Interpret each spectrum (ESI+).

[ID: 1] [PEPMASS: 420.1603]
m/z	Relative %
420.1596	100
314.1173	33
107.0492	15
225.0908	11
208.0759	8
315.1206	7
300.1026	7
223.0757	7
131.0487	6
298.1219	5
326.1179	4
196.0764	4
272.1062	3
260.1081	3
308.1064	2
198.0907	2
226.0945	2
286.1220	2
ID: Reads as metal adduct ion. RT 5.9 min.

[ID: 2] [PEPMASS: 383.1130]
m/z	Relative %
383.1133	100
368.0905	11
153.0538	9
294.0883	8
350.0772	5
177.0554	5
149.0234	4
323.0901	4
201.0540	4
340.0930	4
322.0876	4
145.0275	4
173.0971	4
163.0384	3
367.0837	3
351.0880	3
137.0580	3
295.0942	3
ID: Fragment formulas: 177.0554 C10H9O3+, 153.0538 C8H9O3+. C21H19O7+; most likely C21H18O7 as [M+H]+. No structure assigned. RT 5.0 min.
Candidates for C21H18O7 [M+H]+, with the chance of each: COc1cc(C=CC2=CC(=O)C(=Cc3cc(O)c(O)c(OC)c3)O2)ccc1O 0.47; not listed 0.53

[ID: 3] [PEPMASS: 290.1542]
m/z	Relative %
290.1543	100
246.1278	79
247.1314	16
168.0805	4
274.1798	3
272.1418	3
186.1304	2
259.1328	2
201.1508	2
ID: Ion formula probably C20H20NO+. RT 4.5 min.

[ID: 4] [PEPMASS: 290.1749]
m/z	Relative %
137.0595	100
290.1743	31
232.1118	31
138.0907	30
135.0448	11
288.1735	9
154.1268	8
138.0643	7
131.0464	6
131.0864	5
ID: The ion is C17H24NO3+. This scan alone may not settle the call. RT 5.2 min.

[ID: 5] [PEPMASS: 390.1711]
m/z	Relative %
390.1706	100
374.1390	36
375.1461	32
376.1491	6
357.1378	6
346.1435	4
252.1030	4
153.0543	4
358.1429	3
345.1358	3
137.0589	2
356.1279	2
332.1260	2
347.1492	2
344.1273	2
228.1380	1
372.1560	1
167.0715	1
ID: Small ions: 153.0543 C8H9O3+. Candidate ion formulas, none certain: C24H24NO4+ (score 0.15, explains 60%). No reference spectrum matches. RT 4.2 min.

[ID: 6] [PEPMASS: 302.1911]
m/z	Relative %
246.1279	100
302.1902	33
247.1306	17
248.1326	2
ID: Precursor loses C4H8 to 246.1279. Ion formula probably C22H24N+. This scan alone may not settle the call. RT 5.4 min.

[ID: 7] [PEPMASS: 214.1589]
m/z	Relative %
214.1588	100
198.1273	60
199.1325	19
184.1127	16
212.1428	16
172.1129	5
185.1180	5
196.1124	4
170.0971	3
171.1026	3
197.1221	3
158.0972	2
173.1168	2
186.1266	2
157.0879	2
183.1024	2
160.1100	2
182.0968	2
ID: C15H20N+; most likely C15H19N as [M+H]+. No structure assigned. RT 4.4 min.

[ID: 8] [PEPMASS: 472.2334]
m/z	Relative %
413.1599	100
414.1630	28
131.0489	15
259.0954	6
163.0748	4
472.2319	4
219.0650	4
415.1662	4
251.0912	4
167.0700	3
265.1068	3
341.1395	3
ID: Precursor loses C3H9N to 413.1599. Candidate ion formulas, none certain: C26H34NO7+ (score 0.58, explains 74%). Under C26H34NO7+: assigned ions: 413.1599 C23H25O7+, 259.0954 C15H15O4+, 131.0489 C9H7O+. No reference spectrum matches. RT 4.3 min.

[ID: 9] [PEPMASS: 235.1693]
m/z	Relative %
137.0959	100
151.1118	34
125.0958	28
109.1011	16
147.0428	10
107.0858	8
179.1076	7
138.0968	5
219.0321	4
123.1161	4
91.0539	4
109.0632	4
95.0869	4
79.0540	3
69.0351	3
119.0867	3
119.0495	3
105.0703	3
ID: C15H23O2+; most likely C15H22O2 as [M+H]+. No structure assigned. RT 6.0 min.
Candidates for C15H22O2 [M+H]+, with the chance of each: CC(C)=CC(=O)CC(C)C1CCC(C)=CC1=O 0.29; not listed 0.71

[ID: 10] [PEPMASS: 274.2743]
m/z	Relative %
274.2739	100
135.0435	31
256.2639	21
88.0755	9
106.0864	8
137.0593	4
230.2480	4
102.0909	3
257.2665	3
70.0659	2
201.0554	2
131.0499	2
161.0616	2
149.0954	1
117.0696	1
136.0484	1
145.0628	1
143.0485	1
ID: Precursor loses H2O to 256.2639. The ion is C16H36NO2+. Likely class: Fatty Acyls. RT 5.8 min.

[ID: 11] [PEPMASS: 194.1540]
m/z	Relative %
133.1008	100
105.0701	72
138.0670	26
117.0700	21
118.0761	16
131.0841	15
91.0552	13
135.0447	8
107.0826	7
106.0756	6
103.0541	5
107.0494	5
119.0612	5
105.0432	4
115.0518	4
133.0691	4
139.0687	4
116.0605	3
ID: Ion formula probably C12H20NO+. This spectrum alone may not be enough to confirm it. RT 3.7 min.

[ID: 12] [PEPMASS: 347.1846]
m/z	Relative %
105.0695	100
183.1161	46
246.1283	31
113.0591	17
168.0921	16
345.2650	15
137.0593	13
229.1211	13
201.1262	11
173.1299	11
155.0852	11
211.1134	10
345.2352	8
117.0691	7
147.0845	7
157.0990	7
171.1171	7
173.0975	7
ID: Precursor loses C6H10O4 to 201.1262. C20H27O5+; most likely C20H26O5 as [M+H]+. No structure assigned. Likely class: Prenol lipids. This scan alone may not settle the call. RT 5.7 min.

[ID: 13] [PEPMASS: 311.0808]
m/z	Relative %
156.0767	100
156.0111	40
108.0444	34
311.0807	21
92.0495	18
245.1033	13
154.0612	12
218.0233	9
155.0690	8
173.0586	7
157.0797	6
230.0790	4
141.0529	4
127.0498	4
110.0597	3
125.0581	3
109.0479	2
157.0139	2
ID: [M+H]+ of C12H14N4O4S, probably Sulfadimethoxine, COc1cc(NS(=O)(=O)c2ccc(N)cc2)nc(OC)n1. Likely class: Benzene and substituted derivatives. RT 4.3 min.
Candidates for C12H14N4O4S [M+H]+, with the chance of each: Sulfadimethoxine, COc1cc(NS(=O)(=O)c2ccc(N)cc2)nc(OC)n1 0.79; sulphamoprine, COc1cc(OC)nc(NS(=O)(=O)c2ccc(N)cc2)n1 0.09; Sulfadoxine, COc1ncnc(NS(=O)(=O)c2ccc(N)cc2)c1OC 0.05; not listed 0.07

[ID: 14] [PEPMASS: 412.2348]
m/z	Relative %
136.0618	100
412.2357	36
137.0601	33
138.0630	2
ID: Peaks explained: 137.0601 C8H9O2+, 136.0618 C5H6N5+. [M+H]+ of C22H29N5O3; best candidate, uncertain: CCCCCC(CC(=O)CCc1ccc(O)c(OC)c1)n1cnc2c(N)ncnc21. Likely class: Imidazopyrimidines. RT 5.0 min.
Candidates for C22H29N5O3 [M+H]+, with the chance of each: CCCCCC(CC(=O)CCc1ccc(O)c(OC)c1)n1cnc2c(N)ncnc21 0.65; not listed 0.35

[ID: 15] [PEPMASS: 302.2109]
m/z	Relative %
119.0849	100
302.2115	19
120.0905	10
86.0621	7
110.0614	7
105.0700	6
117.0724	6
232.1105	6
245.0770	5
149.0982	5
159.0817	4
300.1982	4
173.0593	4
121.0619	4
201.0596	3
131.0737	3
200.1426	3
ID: Small ions: 119.0849 C9H11+, 105.0700 C8H9+. Candidate ion formulas, none certain: C19H28NO2+ (score 0.43, explains 37%). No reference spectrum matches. RT 4.4 min.

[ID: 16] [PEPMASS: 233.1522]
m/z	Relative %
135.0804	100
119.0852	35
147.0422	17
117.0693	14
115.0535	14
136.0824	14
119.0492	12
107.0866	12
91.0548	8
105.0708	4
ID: Small ions: 135.0804 C9H11O+, 119.0852 C9H11+, 117.0693 C9H9+. No confident formula. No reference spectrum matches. RT 4.7 min.

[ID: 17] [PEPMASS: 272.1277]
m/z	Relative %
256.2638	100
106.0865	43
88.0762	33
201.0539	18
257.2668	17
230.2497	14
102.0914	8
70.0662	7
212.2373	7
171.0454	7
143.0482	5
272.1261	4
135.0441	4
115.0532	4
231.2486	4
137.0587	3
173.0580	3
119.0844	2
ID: The ion is C16H18NO3+. This scan alone may not settle the call. Some main peaks are unassigned, so the spectrum may be mixed. RT 5.8 min.

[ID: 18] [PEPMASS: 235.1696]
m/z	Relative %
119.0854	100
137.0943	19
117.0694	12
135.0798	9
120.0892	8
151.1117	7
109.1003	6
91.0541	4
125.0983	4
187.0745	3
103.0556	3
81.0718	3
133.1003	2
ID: Assigned ions: 151.1117 C10H15O+, 135.0798 C9H11O+, 119.0854 C9H11+, 117.0694 C9H9+, 109.1003 C8H13+, 91.0541 C7H7+. C15H23O2+; most likely C15H22O2 as [M+H]+. No structure assigned. RT 4.9 min.

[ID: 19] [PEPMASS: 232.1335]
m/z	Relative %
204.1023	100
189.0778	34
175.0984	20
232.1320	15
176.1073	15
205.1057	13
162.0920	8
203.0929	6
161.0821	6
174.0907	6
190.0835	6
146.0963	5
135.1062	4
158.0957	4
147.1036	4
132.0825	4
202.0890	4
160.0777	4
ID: Precursor loses C2H4 to 204.1023. C14H18NO2+; most likely C14H17NO2 as [M+H]+. No structure assigned. RT 5.2 min.
Candidates for C14H17NO2 [M+H]+, with the chance of each: 6-ethoxy-2,2,4-trimethylquinolin-8-one, CCOC1=CC(=O)C2=NC(C)(C)C=C(C)C2=C1 0.17; not listed 0.83

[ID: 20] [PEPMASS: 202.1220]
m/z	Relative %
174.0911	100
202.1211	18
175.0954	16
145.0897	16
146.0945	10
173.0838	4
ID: Precursor loses C2H4 to 174.0911. Tentatively 6-ethoxy-2,4-dimethylquinoline, CCOc1ccc2nc(C)cc(C)c2c1 or a related isomer (C13H15NO, [M+H]+). Likely class: Quinolines and derivatives. RT 3.8 min.
Candidates for C13H15NO [M+H]+, with the chance of each: 6-ethoxy-2,4-dimethylquinoline, CCOc1ccc2nc(C)cc(C)c2c1 0.47; not listed 0.53

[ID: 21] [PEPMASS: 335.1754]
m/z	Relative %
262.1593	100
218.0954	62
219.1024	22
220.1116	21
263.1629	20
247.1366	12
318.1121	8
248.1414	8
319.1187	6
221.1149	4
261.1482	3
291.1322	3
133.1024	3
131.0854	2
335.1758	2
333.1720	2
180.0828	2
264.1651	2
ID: [M+H]+ of C21H22N2O2; best candidate, uncertain: CC(C)c1ccc(C2NC(C(=O)O)Cc3c2[nH]c2ccccc32)cc1. Likely class: Harmala alkaloids. RT 4.9 min.
Candidates for C21H22N2O2 [M+H]+, with the chance of each: CC(C)c1ccc(C2NC(C(=O)O)Cc3c2[nH]c2ccccc32)cc1 0.61; not listed 0.39

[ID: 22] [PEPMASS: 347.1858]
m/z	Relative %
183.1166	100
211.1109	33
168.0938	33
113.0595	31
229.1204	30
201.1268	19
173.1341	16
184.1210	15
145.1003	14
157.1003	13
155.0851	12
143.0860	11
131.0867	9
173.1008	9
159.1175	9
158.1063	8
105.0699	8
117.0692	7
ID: Precursor loses C6H10O4 to 201.1268. C20H27O5+; most likely C20H26O5 as [M+H]+. No structure assigned. Likely class: Prenol lipids. RT 5.7 min.

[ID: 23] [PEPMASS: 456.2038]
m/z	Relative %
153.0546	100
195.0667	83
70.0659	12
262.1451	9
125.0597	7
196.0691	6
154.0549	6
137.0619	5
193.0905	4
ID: Small ions: 153.0546 C8H9O3+, 125.0597 C7H9O2+. No confident formula. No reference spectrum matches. RT 3.8 min.

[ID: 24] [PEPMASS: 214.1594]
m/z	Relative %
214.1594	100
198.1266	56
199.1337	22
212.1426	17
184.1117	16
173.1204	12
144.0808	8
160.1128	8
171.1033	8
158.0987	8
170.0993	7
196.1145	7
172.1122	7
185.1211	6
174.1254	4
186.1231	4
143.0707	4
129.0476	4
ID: Precursor loses C3H6 to 172.1122. Fragment formulas: 184.1117 C13H14N+, 172.1122 C12H14N+, 160.1128 C11H14N+, 144.0808 C10H10N+. C15H20N+; most likely C15H19N as [M+H]+. No structure assigned. RT 4.4 min.

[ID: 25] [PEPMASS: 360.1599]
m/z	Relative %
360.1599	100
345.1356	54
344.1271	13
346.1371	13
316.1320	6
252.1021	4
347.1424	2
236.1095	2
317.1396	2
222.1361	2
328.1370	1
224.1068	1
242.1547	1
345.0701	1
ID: Ion formula probably C23H22NO3+. RT 4.2 min.

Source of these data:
Source given for the study: food metagenome
Mass spectrometer: maXis
Study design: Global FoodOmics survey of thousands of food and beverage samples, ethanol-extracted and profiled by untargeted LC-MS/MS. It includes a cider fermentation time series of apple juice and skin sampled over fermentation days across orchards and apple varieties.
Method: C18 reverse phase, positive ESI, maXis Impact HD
Material: food
Extract: ethanol-water
Data set: GFOP - Food - Plate1-26;28
